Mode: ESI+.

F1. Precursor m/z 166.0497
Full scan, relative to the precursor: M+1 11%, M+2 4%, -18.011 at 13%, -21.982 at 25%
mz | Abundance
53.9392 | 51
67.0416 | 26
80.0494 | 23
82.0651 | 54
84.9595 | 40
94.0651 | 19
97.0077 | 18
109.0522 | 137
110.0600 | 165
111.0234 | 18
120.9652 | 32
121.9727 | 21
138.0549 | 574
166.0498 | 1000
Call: Mass differences fit CO to 138.0549. Fragments: 138.0549 C7H8NO2+, 110.0600 C6H8NO+, 82.0651 C5H8N+, 80.0494 C5H6N+. C8H8NO3+; most likely C8H7NO3 as [M+H]+. No structure assigned. Estimated probability 0.78. Retention 1.5 min. CE 60.

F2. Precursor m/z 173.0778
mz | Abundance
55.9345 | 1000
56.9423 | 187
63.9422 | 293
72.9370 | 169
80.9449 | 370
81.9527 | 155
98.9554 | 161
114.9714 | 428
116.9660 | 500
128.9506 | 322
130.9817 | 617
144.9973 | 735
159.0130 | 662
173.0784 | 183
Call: Reads as inorganic or metal-containing ion. Estimated probability 0.80. The spectrum may be mixed. Retention 1.4 min. CE 60.

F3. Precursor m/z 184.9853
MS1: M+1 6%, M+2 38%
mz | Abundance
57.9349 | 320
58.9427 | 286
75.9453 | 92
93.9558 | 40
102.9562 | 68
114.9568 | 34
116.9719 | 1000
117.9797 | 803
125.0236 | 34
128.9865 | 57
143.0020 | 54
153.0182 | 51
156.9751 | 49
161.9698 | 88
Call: Reads as inorganic or metal-containing ion. Estimated probability 0.65. Retention 2.2 min. CE 60.

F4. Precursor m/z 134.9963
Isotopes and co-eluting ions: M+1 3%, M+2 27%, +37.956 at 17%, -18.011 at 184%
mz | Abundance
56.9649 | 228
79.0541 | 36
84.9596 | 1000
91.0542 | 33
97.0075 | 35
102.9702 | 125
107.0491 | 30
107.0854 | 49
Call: Reads as inorganic or metal-containing ion. Estimated probability 0.80. Retention 1.2 min. CE 60.

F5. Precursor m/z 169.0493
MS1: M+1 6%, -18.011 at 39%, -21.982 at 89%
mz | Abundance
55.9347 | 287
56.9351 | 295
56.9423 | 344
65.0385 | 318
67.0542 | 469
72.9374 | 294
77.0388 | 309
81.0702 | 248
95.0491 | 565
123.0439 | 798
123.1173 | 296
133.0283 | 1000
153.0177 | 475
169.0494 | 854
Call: Mass differences fit 2 H2O to 133.0283, CH2O2 to 123.0439, C2H2O3 to 95.0491. Small ions: 123.0439 C7H7O2+, 95.0491 C6H7O+, 67.0542 C5H7+. No confident formula. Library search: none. Retention 1.9 min. CE 60.

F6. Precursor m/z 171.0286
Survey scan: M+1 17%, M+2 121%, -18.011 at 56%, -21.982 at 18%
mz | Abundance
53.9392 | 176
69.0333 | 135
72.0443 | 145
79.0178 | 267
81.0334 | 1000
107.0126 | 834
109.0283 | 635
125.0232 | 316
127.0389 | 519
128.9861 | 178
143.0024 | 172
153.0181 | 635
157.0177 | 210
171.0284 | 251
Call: Mass differences fit H2O to 153.0181, CO2 to 127.0389, CH2O2 to 125.0232, CH2O2 + H2O to 107.0126. Assigned ions: 109.0283 C6H5O2+, 81.0334 C5H5O+. [M+H]+ of C7H6O5; best candidate, uncertain: Gallic acid, O=C(O)c1cc(O)c(O)c(O)c1. Class: Benzene and substituted derivatives. Estimated probability 0.58. Retention 2.2 min. CE 60.
Ranked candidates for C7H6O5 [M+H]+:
  Gallic acid, O=C(O)c1cc(O)c(O)c(O)c1 0.58
  none of these 0.42

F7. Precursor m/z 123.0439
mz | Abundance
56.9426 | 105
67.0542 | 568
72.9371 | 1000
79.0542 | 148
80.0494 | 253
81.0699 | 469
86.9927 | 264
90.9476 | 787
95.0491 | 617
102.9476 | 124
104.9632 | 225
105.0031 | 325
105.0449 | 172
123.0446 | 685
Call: Mass differences fit CO to 95.0491. Main product ions: 95.0491 C6H7O+, 79.0542 C6H7+, 67.0542 C5H7+. C7H7O2+; most likely C7H6O2 as [M+H]+. No structure assigned. Much of the strong signal is not assigned to this ion. The spectrum may be mixed. Retention 1.5 min. CE 60.

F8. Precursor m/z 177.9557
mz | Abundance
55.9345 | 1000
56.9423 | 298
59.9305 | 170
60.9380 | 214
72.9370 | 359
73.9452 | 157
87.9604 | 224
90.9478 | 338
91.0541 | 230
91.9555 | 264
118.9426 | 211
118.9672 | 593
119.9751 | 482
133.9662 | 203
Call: Reads as inorganic or metal-containing ion. Estimated probability 0.80. The spectrum may be mixed. Retention 1.5 min. CE 60.

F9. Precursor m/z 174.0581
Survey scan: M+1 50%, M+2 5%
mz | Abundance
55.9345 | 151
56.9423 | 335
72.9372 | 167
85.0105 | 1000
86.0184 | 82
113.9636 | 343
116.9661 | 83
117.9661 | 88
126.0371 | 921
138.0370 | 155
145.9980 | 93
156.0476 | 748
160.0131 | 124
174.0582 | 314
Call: Mass differences fit H2O to 156.0476, 2 H2O to 138.0370. No confident formula. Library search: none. Retention 2.1 min. CE 60.

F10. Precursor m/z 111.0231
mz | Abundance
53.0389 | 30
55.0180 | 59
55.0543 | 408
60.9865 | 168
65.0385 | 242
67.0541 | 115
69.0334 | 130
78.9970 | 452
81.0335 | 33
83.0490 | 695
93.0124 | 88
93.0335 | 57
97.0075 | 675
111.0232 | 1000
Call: Mass differences fit CH4O to 78.9970. No confident formula. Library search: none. The spectrum may be mixed. Retention 2.3 min. CE 60.

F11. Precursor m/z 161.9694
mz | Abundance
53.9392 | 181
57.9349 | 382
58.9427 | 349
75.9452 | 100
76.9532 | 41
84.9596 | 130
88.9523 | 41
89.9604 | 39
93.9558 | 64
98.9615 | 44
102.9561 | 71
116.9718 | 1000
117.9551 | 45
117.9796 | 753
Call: Reads as inorganic or metal-containing ion. Estimated probability 0.80. The spectrum may be mixed. Retention 1.3 min. CE 60.

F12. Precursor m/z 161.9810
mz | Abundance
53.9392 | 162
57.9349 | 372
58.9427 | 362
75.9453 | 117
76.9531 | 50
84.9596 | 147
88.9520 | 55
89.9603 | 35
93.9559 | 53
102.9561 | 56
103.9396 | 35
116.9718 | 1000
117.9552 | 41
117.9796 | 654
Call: Reads as inorganic or metal-containing ion. Estimated probability 0.80. The spectrum may be mixed. Retention 2.4 min. CE 60.

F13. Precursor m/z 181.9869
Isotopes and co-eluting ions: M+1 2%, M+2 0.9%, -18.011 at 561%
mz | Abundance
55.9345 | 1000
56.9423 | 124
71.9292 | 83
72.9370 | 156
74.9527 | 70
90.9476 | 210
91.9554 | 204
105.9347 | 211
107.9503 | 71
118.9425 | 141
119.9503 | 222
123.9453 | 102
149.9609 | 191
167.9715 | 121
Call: Reads as inorganic or metal-containing ion. Estimated probability 0.80. Retention 2.3 min. CE 60.

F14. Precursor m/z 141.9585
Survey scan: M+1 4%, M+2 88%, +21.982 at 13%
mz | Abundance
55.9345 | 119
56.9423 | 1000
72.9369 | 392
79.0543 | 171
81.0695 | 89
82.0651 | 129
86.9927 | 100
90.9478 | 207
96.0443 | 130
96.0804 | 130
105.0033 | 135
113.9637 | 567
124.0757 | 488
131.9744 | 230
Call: Mass differences fit CO to 113.9637. No confident formula. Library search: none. Retention 1.9 min. CE 60.

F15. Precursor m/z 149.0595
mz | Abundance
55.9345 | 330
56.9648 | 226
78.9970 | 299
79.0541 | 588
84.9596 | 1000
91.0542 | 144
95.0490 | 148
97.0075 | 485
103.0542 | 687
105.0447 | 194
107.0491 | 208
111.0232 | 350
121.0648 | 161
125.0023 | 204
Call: Mass differences fit CH2O2 to 103.0542. Main product ions: 103.0542 C8H7+, 79.0541 C6H7+. The ion is C9H9O2+. Possibly formed in the source. The spectrum may be mixed. Retention 1.9 min. CE 60.

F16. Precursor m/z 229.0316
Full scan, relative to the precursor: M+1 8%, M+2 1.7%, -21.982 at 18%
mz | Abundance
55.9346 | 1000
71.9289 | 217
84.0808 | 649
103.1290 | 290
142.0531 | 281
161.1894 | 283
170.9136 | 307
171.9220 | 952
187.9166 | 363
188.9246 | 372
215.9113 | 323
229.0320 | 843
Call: Reads as inorganic or metal-containing ion. Estimated probability 0.65. Retention 1.6 min. CE 60.

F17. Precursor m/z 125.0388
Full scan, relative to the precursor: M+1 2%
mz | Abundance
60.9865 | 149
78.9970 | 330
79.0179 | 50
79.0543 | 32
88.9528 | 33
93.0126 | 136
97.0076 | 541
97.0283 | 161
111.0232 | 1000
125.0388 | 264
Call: Reads as aluminium adduct ion (AlC2H10O4+). Estimated probability 0.86. Retention 1.6 min. CE 60.

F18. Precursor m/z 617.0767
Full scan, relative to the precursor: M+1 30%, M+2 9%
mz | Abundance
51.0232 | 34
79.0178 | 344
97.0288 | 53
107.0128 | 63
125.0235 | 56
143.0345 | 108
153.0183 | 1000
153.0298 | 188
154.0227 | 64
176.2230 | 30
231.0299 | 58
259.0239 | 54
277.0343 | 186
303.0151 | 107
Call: Small ions: 125.0235 C6H5O3+, 97.0288 C5H5O2+, 79.0178 C5H3O+. No confident formula. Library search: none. Retention 2.4 min. CE 60.

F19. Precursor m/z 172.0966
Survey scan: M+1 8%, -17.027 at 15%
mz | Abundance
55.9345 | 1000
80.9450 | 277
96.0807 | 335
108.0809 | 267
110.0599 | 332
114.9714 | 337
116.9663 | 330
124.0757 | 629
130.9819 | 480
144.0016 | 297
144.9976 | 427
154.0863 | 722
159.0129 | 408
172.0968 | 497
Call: Mass differences fit H2O to 154.0863, CH2O2 + H2O to 108.0809. Fragments: 154.0863 C8H12NO2+, 124.0757 C7H10NO+, 110.0599 C6H8NO+, 108.0809 C7H10N+, 96.0807 C6H10N+. C8H14NO3+; most likely C8H13NO3 as [M+H]+. No structure assigned. Much of the strong signal is not assigned to this ion. Retention 1.6 min. CE 60.

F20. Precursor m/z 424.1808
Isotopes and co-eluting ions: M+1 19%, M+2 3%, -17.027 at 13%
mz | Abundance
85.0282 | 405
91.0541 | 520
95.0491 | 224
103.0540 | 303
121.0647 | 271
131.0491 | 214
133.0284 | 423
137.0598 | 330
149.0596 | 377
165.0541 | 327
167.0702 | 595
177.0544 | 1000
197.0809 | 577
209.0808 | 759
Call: [M+NH4]+ of C17H26O11; a weak lead is COc1cc(C(O)C(CO)OC2OC(CO)C(O)C(O)C2O)cc(OC)c1O or something close to it. Estimated probability 0.51. Retention 2.1 min. CE 60.

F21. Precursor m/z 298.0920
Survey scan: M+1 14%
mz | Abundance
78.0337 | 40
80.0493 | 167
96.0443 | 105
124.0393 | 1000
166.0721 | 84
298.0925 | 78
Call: Fragment formulas: 124.0393 C6H6NO2+, 96.0443 C5H6NO+, 80.0493 C5H6N+. C13H16NO7+; most likely C13H15NO7 as [M+H]+. No structure assigned. Estimated probability 0.81. Retention 1.5 min. CE 60.
Ranked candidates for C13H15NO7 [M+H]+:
  O=C(OC1CC(O)(C(=O)O)CC(O)C1O)c1cccnc1 (in silico) 0.14
  none of these 0.86

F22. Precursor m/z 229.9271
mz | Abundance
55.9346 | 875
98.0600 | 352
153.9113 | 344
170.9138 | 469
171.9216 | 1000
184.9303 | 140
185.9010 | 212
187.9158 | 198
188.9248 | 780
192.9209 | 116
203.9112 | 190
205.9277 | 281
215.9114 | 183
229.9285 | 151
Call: Reads as inorganic or metal-containing ion. Estimated probability 0.80. Retention 1.5 min. CE 60.

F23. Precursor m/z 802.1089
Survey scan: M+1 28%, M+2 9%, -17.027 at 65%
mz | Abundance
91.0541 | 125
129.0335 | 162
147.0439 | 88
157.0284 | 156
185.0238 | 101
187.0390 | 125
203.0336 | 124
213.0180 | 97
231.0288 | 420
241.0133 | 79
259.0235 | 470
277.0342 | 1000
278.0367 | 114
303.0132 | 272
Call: Fragments: 277.0342 C13H9O7+, 259.0235 C13H7O6+, 231.0288 C12H7O5+. [M+NH4]+ of C34H24O22; a weak lead is Pedunculagin, O=C1OCC2OC(O)C3OC(=O)c4cc(O)c(O)c(O)c4-c4c(cc(O)c(O)c4O)C(=O)OC3C2OC(=O)c2cc(O)c(O)c(O)c2-c2c1cc(O)c(O)c2O or something close to it. Class: Tannins. Estimated probability 0.53. Retention 1.4 min. CE 60.
Ranked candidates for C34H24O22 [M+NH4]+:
  Pedunculagin, O=C1OCC2OC(O)C3OC(=O)c4cc(O)c(O)c(O)c4-c4c(cc(O)c(O)c4O)C(=O)OC3C2OC(=O)c2cc(O)c(O)c(O)c2-c2c1cc(O)c(O)c2O 0.12
  none of these 0.88

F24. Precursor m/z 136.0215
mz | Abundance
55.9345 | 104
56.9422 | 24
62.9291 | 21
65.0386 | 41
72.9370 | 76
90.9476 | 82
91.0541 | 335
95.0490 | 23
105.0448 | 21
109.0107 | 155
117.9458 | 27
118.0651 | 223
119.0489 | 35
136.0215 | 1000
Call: Mass differences fit HCN to 109.0107. The ion is C7H6NS+. A better scan would help confirm this. The spectrum may be mixed. Retention 1.3 min. CE 60.

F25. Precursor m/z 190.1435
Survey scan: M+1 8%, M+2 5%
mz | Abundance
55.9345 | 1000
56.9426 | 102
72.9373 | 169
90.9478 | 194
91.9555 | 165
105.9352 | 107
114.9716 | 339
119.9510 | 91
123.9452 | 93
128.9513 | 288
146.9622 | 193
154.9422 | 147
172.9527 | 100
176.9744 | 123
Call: Tentative composition C9H20NO3+. This spectrum alone may not be enough to confirm it. Much of the strong signal is not assigned to this ion. Retention 2.1 min. CE 60.

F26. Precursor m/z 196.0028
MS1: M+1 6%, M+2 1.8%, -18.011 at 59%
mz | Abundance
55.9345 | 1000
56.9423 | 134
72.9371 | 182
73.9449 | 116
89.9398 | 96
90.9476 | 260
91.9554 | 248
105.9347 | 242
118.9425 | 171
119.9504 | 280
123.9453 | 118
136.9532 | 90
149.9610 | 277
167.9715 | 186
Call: Reads as inorganic or metal-containing ion. Estimated probability 0.80. Retention 1.7 min. CE 60.

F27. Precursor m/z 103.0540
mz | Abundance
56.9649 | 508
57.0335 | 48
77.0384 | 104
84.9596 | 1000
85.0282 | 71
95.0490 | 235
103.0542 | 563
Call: The ion is C8H7+. Possibly formed in the source. Much of the strong signal is not assigned to this ion. The spectrum may be mixed. Retention 1.8 min. CE 60.

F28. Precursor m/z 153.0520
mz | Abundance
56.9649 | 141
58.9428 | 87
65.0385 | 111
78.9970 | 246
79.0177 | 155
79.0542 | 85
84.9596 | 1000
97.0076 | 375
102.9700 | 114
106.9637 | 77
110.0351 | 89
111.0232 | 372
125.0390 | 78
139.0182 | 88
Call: Fragment formulas: 79.0542 C6H7+, 79.0177 C5H3O+, 65.0385 C5H5+. Tentative composition C8H9O3+. Much of the strong signal is not assigned to this ion. The spectrum may be mixed. Retention 1.4 min. CE 60.

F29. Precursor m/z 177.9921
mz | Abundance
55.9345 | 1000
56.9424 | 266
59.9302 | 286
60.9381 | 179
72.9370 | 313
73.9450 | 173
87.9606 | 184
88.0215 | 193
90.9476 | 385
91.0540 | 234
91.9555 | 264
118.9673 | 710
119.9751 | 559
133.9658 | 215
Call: Reads as inorganic or metal-containing ion. Estimated probability 0.80. The spectrum may be mixed. Retention 1.3 min. CE 60.

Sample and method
Organism: Quercus ilex
MS platform: Thermo Q Exactive Orbitrap
Study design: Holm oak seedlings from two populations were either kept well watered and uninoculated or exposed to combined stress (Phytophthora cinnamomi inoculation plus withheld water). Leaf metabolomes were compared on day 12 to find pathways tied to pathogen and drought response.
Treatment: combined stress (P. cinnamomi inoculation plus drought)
Material: leaf
Method: positive mode
Time: day 12
This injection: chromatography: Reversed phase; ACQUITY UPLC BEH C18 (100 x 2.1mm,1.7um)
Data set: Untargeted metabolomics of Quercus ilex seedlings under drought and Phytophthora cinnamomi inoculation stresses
